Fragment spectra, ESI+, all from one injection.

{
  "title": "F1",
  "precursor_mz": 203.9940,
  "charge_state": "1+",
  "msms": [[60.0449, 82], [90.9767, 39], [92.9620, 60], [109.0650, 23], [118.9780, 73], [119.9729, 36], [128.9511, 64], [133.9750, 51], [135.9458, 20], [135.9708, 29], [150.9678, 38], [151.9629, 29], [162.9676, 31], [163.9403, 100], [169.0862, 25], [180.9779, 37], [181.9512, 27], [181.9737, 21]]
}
Reads as inorganic or metal-containing ion. Confidence 0.80. Retention 0.2 min.

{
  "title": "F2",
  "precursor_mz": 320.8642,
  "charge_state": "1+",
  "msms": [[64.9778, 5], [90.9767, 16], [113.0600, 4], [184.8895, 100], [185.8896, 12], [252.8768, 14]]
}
Reads as inorganic or metal-containing ion. Confidence 0.80. Retention 4.4 min.

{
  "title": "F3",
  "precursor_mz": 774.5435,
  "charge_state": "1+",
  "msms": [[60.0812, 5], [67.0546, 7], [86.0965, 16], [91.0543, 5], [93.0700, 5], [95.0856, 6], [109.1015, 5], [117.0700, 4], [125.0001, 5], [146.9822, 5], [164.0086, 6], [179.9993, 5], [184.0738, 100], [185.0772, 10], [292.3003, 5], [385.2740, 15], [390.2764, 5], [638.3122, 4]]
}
Tentative composition C45H77NO7P+. Likely class: Glycerophospholipids. A better scan would help confirm this. Confidence 0.89. Retention 7.2 min.
Annotated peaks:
  60.0812 C3H10N+
  67.0546 C5H7+
  86.0965 C5H12N+
  91.0543 C7H7+
  93.0700 C7H9+
  95.0856 C7H11+
  109.1015 C8H13+
  117.0700 C9H9+
  125.0001 C2H6O4P+
  184.0738 C5H15NO4P+
  292.3003 C20H38N+
  385.2740 C25H37O3+
  390.2764 C20H41NO4P+

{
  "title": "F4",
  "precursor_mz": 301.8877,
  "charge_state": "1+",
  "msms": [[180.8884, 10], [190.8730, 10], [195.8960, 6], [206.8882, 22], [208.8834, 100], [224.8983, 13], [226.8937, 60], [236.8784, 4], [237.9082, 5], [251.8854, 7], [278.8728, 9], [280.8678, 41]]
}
Reads as inorganic or metal-containing ion. Confidence 0.80. Retention 8.5 min.

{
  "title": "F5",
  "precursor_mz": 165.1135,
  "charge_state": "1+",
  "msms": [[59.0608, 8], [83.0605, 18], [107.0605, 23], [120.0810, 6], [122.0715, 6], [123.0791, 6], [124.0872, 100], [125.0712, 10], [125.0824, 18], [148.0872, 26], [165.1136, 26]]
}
Ion formula C8H13N4+; adduct and structure open. A better scan would help confirm this. Confidence 0.98. Retention 6.9 min.
Annotated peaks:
  59.0608 C2H7N2+
  83.0605 C4H7N2+
  107.0605 C6H7N2+
  122.0715 C6H8N3+
  124.0872 C6H10N3+
  125.0824 C5H9N4+
  148.0872 C8H10N3+
  165.1136 C8H13N4+ (precursor)

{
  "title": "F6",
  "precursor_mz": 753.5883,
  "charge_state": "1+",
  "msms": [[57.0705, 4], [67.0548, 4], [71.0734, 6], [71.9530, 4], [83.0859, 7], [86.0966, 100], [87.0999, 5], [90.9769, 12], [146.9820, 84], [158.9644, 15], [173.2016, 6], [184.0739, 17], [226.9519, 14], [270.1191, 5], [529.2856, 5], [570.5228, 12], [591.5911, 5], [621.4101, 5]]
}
Likely the lipid SM 36:1;O2 (C41H83N2O6P, [M+Na]+). Confidence 0.79. Retention 8.3 min.
Annotated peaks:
  57.0705 C4H9+
  67.0548 C5H7+
  83.0859 C6H11+
  86.0966 C5H12N+
  146.9820 C2H5NaO4P+
  173.2016 C10H25N2+
  570.5228 C36H69NNaO2+

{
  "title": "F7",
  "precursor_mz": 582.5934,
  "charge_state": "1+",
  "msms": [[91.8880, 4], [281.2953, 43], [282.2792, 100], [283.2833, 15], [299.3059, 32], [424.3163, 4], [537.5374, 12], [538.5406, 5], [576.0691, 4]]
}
[M+NH4]+ of C36H72N2O2; probably N-[2-(hexadecanoylamino)ethyl]octadecanamide, CCCCCCCCCCCCCCCCCC(=O)NCCNC(=O)CCCCCCCCCCCCCCC or a near isomer. Confidence 0.70. Retention 7.5 min.
Annotated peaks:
  281.2953 C18H37N2+
  282.2792 C18H36NO+
  299.3059 C18H39N2O+
  537.5374 C34H69N2O2+
Candidates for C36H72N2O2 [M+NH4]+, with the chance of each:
  N-[2-(hexadecanoylamino)ethyl]octadecanamide, CCCCCCCCCCCCCCCCCC(=O)NCCNC(=O)CCCCCCCCCCCCCCC: 70%
  something else: 30%

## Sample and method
Acquired on: Q Exactive
Study design: Untargeted metabolomics of human blood plasma, serum and stool samples from a multi-site research program.
Run type: blank
Title: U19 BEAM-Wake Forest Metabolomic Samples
